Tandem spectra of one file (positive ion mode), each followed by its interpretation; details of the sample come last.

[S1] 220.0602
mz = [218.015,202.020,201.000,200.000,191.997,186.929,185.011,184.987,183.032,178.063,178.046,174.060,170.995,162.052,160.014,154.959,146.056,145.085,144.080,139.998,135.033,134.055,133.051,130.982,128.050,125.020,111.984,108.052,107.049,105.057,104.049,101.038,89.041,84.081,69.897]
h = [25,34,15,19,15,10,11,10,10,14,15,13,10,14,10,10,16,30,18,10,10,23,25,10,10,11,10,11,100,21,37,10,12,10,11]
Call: Ion C11H10NO4+, likely [M+H]+ of C11H9NO4; structure open. Eluted at 1.4 min.

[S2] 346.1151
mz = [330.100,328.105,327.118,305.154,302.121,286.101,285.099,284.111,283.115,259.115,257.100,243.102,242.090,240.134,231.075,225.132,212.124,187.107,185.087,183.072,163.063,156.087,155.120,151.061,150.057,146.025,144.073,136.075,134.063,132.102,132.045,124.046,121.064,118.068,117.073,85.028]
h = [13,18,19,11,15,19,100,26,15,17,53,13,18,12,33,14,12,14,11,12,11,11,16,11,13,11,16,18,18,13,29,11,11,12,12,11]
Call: Mass differences fit H2O to 328.105. Low-mass fragments fit 85.028 C4H5O2+. Formula: undetermined. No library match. Eluted at 0.9 min.

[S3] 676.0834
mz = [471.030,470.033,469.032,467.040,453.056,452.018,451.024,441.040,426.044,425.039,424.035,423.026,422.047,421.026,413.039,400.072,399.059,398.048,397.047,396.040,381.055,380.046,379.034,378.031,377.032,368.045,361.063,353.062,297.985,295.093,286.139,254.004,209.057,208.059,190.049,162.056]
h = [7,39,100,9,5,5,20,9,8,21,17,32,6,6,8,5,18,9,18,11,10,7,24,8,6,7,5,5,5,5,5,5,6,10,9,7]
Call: Candidate ion formulas, none certain: C21H26NO24+ (100% of fragment height). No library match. Eluted at 1.6 min.

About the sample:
Source: Mus musculus
Acquired on: maXis
Method: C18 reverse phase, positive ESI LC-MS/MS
Treatment: drinking water only (control)
Material: feces
Time: day after treatment: d14
Treatment stage: Post-treatment
